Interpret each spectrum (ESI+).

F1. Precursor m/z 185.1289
TALL (above 30% of base peak): 185.1289 [C9H17N2O2+ precursor],84.0446 [C4H6NO+],74.0968 [C4H12N+]
MEDIUM (5-30%): 168.1020 [C9H14NO2+],166.0867,143.1183 [C7H15N2O+],140.1071 [C8H14NO+],139.0958,138.0919 [C8H12NO+],126.0919 [C7H12NO+],125.0602 [C7H9O2+],124.0759 [C7H10NO+],123.0808 [C8H11O+],117.9800,116.9721,115.9640,114.9566,109.0651 [C7H9O+],105.0702 [C8H9+],100.0760 [C5H10NO+],86.0966 [C5H12N+],84.9599,74.0603 [C3H8NO+],72.0812 [C4H10N+],70.0654 [C4H8N+],57.0705 [C4H9+]
SHORT (below 5%): 169.0864,167.0816,157.1343 [C8H17N2O+],143.9969,129.1025,112.0760 [C6H10NO+],111.0438 [C6H7O2+],98.0601,97.0649,84.0810
Interpretation: Likely formula C9H16N2O2 ([M+H]+, ion C9H17N2O2+). Likely class: Carboxylic acids and derivatives. Eluted at 97 s.

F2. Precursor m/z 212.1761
TALL (above 30% of base peak): 212.1762 [C11H22N3O+ precursor]
MEDIUM (5-30%): 195.1132,169.1339 [C9H17N2O+],149.0602,142.1342 [C7H16N3+],125.1077 [C7H13N2+],113.0711 [C5H9N2O+],105.0335 [C7H5O+],72.0811 [C4H10N+],70.0655 [C4H8N+]
SHORT (below 5%): 196.1161,195.1498 [C11H19N2O+],193.1354,193.0971,183.1497 [C10H19N2O+],181.1340 [C10H17N2O+],181.0967,168.1027,167.1183 [C9H15N2O+],166.0861,165.1029,153.1024 [C8H13N2O+],152.1070 [C9H14NO+],150.0918,150.0631,141.0653,135.0810,127.0866 [C6H11N2O+],124.0753 [C7H10NO+],115.0868 [C5H11N2O+],108.0812 [C7H10N+],106.0371,100.0754 [C5H10NO+],98.0601 [C5H8NO+],86.0966 [C5H12N+],58.0655 [C3H8N+]
Interpretation: Ion formula probably C11H22N3O+. Eluted at 98 s.

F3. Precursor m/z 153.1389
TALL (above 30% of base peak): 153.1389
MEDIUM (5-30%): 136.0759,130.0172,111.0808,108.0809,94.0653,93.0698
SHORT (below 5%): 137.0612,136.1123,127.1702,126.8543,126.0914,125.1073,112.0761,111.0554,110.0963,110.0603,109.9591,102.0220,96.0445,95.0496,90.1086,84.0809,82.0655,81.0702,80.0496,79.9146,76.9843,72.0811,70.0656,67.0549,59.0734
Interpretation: The ion is C9H17N2+. Eluted at 99 s.

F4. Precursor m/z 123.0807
TALL (above 30% of base peak): 123.0807 [C8H11O+ precursor]
SHORT (below 5%): 104.0495,95.0857 [C7H11+],81.0699 [C6H9+],79.0544 [C6H7+],55.0549 [C4H7+]
Interpretation: Likely formula C8H10O ([M+H]+, ion C8H11O+). Eluted at 102 s.
Ranked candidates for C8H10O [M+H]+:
- 1-methylbicyclo[3.2.0]hept-2-en-6-one, CC12C=CCC1C(=O)C2, p=4%
- 1-methylbicyclo[2.2.1]hept-5-en-2-one, CC12C=CC(CC1=O)C2, p=4%
- 4-methylbicyclo[2.2.1]hept-5-en-2-one, CC12C=CC(C1)C(=O)C2, p=4%
- something else, p=88%

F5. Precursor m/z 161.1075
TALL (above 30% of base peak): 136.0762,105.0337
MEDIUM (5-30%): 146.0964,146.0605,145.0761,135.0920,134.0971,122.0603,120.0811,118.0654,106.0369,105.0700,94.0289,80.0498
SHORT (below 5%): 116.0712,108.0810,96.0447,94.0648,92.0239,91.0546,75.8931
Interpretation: Ion formula probably C10H13N2+. Some main peaks are unassigned, so the spectrum may be mixed. Eluted at 104 s.

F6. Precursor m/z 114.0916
TALL (above 30% of base peak): 114.0916 [C6H12NO+ precursor]
MEDIUM (5-30%): 97.0650 [C6H9O+],86.0603 [C4H8NO+],72.9375,72.0813 [C4H10N+],71.0859 [C5H11+],69.0702 [C5H9+],68.0498 [C4H6N+],55.0548 [C4H7+]
SHORT (below 5%): 97.1013,96.0809 [C6H10N+],90.9479,87.8848,79.0547 [C6H7+],75.0445,70.0655 [C4H8N+],69.0667,69.0450,58.0292 [C2H4NO+],57.0340 [C3H5O+]
Interpretation: Likely formula C6H11NO ([M+H]+, ion C6H12NO+). Eluted at 105 s.

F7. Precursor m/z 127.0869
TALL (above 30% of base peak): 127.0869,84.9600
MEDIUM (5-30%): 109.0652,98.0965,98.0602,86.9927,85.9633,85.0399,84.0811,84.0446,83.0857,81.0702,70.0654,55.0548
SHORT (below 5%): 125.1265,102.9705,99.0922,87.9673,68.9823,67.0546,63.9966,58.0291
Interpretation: Likely formula C6H10N2O ([M+H]+, ion C6H11N2O+). Eluted at 106 s.

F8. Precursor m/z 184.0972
TALL (above 30% of base peak): 166.0865 [C9H12NO2+],138.0918 [C8H12NO+],101.9501
MEDIUM (5-30%): 165.1027,140.1077 [C8H14NO+],124.0759 [C7H10NO+],123.0808 [C8H11O+],119.9608,114.9656,113.9638,110.0602 [C6H8NO+],108.0446 [C6H6NO+],98.0601 [C5H8NO+],96.0807 [C6H10N+],95.0858 [C7H11+],94.0290 [C5H4NO+],86.0965 [C5H12N+],84.9599,70.0655 [C4H8N+]
SHORT (below 5%): 167.1187,165.1392,151.0866,143.9975,142.0502 [C6H8NO3+],141.9587,141.1034,139.0959,138.0555,131.9740,126.0915 [C7H12NO+],125.0597 [C7H9O2+],124.0845,114.9566,99.0439 [C5H7O2+],84.0810 [C5H10N+],84.0446 [C4H6NO+]
Interpretation: Likely formula C9H13NO3 ([M+H]+, ion C9H14NO3+). Eluted at 106 s.

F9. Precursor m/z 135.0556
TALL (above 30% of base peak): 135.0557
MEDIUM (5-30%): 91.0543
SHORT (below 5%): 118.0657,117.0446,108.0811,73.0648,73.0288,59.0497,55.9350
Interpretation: The ion is C7H7N2O+. Eluted at 106 s.

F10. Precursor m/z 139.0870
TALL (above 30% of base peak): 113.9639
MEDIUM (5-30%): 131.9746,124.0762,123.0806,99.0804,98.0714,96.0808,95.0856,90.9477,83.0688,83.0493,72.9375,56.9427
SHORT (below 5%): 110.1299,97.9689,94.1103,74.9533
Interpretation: The ion is C7H11N2O+. This scan alone may not settle the call. Some main peaks are unassigned, so the spectrum may be mixed. Eluted at 107 s.

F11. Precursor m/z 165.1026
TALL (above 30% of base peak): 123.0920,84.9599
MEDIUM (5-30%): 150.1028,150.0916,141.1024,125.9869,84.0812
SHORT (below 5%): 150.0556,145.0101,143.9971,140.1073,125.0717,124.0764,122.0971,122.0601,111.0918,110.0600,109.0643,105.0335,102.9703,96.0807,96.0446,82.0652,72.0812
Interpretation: Ion formula probably C9H13N2O+. Another ion of the same compound would help confirm this. Some main peaks are unassigned, so the spectrum may be mixed. Eluted at 110 s.

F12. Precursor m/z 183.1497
TALL (above 30% of base peak): 168.1021,166.0865,140.1072 [C8H14NO+],109.0651 [C7H9O+],86.0967 [C5H12N+],84.9598,84.0810 [C5H10N+],84.0446 [C4H6NO+],74.0968 [C4H12N+],72.0812 [C4H10N+]
MEDIUM (5-30%): 168.1389,167.0909,166.1343,143.9975,143.1184 [C7H15N2O+],139.0864 [C7H11N2O+],138.0921 [C8H12NO+],128.0714,126.0915 [C7H12NO+],126.0551,125.0962 [C8H13O+],125.0605,124.0759 [C7H10NO+],123.0804 [C8H11O+],117.9802,116.9724,114.9567,111.0441,107.0856 [C8H11+],100.0760 [C5H10NO+],98.0603 [C5H8NO+],97.0648 [C6H9O+],87.0999,83.0494 [C5H7O+],70.0655 [C4H8N+],57.0340 [C3H5O+]
Interpretation: Ion formula probably C10H19N2O+. This scan alone may not settle the call. Eluted at 110 s.

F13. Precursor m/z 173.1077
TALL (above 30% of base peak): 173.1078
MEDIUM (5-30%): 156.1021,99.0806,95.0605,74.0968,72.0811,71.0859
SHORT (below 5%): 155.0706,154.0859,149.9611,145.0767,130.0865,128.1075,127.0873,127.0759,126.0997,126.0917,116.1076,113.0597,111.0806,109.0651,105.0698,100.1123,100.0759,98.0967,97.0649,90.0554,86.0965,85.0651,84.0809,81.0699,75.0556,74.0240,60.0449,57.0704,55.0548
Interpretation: Ion formula probably C11H13N2+. Eluted at 110 s.

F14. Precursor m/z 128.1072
TALL (above 30% of base peak): 128.1074 [C7H14NO+ precursor],100.0246
MEDIUM (5-30%): 118.0354,115.9752,112.9823,110.0603,110.0087,109.0651,105.0037,93.0698 [C7H9+],86.9930,86.9641,86.9557,86.0966 [C5H12N+],86.0602 [C4H8NO+],86.0437,85.0650 [C5H9O+],85.0399,84.0808 [C5H10N+],83.0857 [C6H11+],83.0495 [C5H7O+],82.0654 [C5H8N+],82.0140,81.0701 [C6H9+],74.0604 [C3H8NO+],73.0846,72.0811 [C4H10N+],71.0860 [C5H11+],70.0655 [C4H8N+],69.0703 [C5H9+],68.9825,68.0500 [C4H6N+],60.0449 [C2H6NO+],58.0294 [C2H4NO+],57.0340 [C3H5O+],55.0549 [C4H7+]
Interpretation: Ion formula probably C7H14NO+. Eluted at 112 s.

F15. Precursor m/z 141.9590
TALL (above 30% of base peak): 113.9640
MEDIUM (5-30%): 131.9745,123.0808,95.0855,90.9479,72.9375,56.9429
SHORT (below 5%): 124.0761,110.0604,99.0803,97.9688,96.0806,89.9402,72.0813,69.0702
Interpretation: Reads as iron adduct ion (FeC3H4NO2+). Eluted at 113 s.

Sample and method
Species: Homo sapiens
Mass spectrometer: Q Exactive
Preparation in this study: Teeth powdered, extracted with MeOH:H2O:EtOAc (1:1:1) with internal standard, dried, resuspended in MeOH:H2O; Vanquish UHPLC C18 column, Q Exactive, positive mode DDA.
Material: tooth crown (enamel and dentin)
Method: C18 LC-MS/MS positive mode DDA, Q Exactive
Treatment: hydrogen peroxide bleaching
Title: phase 3 300 human teeth samples
Accession: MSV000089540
